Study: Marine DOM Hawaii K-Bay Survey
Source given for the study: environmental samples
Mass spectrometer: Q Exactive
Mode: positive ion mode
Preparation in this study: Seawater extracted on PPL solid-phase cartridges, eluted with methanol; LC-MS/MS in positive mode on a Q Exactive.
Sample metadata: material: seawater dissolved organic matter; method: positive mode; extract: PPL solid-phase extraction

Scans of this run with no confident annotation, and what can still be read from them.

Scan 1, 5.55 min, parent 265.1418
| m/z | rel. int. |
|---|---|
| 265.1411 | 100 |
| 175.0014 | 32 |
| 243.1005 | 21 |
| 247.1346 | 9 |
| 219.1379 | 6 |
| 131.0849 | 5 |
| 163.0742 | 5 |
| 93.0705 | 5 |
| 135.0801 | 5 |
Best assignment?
Likely calcium adduct ion: CaC9H25N2O4+. Confidence 0.70.

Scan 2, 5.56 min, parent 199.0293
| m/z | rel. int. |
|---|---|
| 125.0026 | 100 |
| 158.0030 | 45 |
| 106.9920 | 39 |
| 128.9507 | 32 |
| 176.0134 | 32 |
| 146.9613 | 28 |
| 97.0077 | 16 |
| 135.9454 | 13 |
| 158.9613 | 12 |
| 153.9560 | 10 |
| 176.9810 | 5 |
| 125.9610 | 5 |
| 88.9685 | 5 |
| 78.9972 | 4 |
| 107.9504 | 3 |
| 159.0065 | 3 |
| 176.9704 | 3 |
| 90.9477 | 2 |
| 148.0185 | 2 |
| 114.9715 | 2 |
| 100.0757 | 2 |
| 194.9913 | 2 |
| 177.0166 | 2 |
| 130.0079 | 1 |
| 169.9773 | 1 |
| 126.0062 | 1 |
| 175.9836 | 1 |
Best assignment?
Reads as inorganic or metal-containing ion. This scan alone may not settle the call. Confidence 0.78.

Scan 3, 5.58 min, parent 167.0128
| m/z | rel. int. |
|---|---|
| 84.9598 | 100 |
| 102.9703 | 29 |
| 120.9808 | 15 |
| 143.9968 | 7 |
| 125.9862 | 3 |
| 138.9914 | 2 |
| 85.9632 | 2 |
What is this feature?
Reads as inorganic or metal-containing ion. Confidence 0.80.

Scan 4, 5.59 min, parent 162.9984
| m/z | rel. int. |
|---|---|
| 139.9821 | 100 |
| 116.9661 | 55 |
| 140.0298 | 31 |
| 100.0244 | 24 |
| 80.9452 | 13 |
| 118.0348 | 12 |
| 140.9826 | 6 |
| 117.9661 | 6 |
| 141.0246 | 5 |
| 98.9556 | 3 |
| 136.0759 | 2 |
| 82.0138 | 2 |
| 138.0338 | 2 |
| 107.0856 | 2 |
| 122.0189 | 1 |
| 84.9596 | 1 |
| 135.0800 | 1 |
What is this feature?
Reads as inorganic or metal-containing ion. Confidence 0.80.

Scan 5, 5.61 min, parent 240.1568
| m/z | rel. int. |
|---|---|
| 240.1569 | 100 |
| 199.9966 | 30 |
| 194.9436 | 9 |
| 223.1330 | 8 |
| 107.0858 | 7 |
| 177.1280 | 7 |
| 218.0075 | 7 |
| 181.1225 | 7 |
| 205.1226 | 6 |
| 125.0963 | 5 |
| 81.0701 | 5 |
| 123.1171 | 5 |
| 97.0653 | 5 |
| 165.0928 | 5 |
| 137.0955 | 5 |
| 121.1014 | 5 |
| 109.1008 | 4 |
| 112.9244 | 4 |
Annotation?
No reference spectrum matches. No formula scored well.

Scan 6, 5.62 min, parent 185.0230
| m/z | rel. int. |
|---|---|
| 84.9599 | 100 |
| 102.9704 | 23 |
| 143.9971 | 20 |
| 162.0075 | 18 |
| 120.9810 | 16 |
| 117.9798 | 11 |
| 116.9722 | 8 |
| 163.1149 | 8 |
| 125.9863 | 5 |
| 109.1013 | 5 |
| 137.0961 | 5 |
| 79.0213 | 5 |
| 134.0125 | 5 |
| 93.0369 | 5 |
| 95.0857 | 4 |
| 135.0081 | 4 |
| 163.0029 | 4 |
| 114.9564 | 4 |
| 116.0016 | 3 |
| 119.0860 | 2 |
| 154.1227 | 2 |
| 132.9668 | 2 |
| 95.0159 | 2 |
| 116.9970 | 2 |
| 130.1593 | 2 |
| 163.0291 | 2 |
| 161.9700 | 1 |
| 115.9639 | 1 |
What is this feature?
Likely calcium adduct ion: CaC5H9N2O3+. Confidence 0.93.

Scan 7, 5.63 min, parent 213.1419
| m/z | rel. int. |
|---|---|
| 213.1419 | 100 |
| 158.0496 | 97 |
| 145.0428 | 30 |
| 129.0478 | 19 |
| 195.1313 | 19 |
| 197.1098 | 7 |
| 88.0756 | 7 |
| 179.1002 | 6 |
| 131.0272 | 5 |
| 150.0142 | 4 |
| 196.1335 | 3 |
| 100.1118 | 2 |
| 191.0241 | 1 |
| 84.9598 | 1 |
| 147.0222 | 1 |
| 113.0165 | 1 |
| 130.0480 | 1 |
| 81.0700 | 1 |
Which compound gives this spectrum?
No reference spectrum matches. No formula scored well. Mass differences fit H2O to 195.1313.

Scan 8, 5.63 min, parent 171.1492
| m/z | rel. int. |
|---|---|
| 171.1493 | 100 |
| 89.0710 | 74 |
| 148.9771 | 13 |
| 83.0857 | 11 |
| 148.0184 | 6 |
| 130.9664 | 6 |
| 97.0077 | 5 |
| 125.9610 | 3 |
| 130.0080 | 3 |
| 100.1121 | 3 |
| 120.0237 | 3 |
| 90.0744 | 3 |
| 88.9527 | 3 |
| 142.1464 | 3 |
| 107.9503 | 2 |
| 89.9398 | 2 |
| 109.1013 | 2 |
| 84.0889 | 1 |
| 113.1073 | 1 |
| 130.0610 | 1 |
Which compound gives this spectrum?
Likely formula C9H18N2O ([M+H]+, ion C9H19N2O+). This scan alone may not settle the call. Confidence 0.90.
Annotated peaks: 171.1493: C9H19N2O+ precursor; 100.1121: C6H14N+ loss of C3H5NO; 89.0710: C3H9N2O+ loss of C6H10; 83.0857: C6H11+ loss of C3H8N2O

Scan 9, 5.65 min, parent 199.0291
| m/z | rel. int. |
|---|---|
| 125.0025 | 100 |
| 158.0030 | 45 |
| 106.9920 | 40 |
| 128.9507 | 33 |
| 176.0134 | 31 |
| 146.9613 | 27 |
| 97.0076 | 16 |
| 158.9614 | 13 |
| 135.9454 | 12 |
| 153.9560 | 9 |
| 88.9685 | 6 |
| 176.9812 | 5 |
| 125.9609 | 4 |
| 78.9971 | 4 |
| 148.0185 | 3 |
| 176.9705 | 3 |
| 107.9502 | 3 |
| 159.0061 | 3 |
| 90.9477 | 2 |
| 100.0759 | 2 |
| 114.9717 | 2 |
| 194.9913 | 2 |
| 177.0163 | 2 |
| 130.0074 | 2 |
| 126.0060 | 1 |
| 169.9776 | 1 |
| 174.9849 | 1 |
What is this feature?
Reads as inorganic or metal-containing ion. This scan alone may not settle the call. Confidence 0.76.

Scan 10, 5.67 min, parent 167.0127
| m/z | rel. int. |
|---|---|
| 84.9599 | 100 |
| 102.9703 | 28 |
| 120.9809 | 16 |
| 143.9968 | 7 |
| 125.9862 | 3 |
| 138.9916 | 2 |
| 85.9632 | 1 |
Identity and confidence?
Reads as inorganic or metal-containing ion. Confidence 0.80.

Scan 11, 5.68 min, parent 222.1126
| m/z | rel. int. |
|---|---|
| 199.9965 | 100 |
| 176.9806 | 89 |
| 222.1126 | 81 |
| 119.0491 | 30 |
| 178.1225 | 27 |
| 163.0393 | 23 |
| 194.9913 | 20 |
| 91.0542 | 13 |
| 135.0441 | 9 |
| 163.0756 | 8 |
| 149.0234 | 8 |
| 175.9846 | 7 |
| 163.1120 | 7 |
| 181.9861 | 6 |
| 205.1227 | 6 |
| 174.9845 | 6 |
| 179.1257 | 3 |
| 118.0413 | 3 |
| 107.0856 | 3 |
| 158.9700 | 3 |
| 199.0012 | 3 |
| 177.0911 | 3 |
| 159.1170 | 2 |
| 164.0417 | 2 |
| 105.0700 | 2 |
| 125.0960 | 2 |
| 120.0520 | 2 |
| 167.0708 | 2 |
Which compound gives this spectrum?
Ion formula C12H16NO3+; adduct and structure open. This scan alone may not settle the call. Some main peaks are unassigned, so the spectrum may be mixed.

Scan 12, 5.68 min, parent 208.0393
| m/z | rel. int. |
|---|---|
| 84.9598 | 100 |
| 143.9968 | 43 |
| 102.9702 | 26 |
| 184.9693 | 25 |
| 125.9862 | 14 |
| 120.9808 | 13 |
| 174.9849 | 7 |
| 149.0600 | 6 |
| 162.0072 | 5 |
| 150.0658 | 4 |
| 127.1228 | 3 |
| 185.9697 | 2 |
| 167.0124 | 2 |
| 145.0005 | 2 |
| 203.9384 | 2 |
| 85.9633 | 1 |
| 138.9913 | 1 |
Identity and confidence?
Likely calcium adduct ion: CaC7H10N3O2+. Confidence 0.66.

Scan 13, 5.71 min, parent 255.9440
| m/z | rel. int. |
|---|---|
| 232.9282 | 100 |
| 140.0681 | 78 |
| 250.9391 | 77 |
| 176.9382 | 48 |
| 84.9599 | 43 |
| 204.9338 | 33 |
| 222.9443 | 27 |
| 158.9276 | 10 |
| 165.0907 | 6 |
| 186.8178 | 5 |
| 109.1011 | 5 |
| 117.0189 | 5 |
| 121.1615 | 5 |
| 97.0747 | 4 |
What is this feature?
Reads as inorganic or metal-containing ion. Confidence 0.80.

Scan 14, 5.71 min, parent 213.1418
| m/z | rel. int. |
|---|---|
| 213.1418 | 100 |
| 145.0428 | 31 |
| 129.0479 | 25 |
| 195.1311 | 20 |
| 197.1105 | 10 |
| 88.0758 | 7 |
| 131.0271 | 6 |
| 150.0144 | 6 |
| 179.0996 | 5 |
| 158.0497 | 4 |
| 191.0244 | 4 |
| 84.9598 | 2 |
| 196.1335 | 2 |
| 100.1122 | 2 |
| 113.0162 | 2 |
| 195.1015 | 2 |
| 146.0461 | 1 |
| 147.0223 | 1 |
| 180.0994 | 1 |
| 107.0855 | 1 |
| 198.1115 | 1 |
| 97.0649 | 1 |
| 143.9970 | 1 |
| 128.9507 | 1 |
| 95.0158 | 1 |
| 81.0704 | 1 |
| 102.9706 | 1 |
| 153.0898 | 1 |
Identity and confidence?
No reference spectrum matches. No formula scored well. Mass differences fit H2O to 195.1311.

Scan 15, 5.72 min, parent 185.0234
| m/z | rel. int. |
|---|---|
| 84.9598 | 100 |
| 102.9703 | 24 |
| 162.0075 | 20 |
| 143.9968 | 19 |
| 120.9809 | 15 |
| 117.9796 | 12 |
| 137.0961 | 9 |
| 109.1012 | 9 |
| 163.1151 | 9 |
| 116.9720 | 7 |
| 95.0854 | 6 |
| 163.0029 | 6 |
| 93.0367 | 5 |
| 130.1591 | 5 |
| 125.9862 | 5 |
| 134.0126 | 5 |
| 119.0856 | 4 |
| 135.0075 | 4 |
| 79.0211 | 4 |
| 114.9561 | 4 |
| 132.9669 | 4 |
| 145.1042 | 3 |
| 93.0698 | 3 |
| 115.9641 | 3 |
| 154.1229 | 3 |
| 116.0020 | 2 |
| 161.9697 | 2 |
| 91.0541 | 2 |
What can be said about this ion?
Likely calcium adduct ion: CaC5H9N2O3+. Confidence 0.93.

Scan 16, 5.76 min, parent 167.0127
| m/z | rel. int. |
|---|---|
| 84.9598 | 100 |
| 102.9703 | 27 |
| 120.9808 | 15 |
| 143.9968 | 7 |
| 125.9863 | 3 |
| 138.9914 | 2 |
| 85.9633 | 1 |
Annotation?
Reads as inorganic or metal-containing ion. Confidence 0.80.

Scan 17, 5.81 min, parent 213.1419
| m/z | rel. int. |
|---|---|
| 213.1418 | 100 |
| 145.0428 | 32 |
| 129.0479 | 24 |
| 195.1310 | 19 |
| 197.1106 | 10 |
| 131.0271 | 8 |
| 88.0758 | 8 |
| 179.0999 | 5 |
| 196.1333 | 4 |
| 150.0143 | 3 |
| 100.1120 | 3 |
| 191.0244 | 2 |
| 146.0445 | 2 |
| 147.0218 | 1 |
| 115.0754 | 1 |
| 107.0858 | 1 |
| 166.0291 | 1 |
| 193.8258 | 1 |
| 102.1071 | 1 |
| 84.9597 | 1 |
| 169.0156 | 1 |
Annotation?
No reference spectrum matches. No formula scored well. Mass differences fit H2O to 195.1310.

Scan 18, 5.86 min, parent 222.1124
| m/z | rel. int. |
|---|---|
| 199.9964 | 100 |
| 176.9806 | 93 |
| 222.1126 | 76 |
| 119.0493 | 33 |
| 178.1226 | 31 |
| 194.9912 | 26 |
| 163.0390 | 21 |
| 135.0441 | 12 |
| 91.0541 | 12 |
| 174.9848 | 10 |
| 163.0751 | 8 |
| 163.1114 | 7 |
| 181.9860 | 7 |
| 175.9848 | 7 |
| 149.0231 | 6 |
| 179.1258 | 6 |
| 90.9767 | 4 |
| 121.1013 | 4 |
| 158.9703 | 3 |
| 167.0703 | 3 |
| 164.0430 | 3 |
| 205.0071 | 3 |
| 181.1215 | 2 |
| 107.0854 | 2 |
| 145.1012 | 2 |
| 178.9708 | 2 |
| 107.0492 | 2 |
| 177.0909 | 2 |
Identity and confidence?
Ion formula C12H16NO3+; adduct and structure open. This scan alone may not settle the call. Some main peaks are unassigned, so the spectrum may be mixed.

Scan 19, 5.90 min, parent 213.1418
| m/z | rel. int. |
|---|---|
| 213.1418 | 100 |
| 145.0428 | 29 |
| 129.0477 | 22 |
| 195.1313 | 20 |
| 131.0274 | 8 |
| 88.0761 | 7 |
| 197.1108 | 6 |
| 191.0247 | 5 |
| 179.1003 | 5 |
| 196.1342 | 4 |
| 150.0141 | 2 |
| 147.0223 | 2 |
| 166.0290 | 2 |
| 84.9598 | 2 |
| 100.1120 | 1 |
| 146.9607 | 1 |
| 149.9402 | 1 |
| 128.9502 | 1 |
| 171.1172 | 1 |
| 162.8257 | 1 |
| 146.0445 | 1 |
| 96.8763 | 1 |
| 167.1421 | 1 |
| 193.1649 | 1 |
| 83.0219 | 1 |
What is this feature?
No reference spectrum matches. No formula scored well. Mass differences fit H2O to 195.1313.
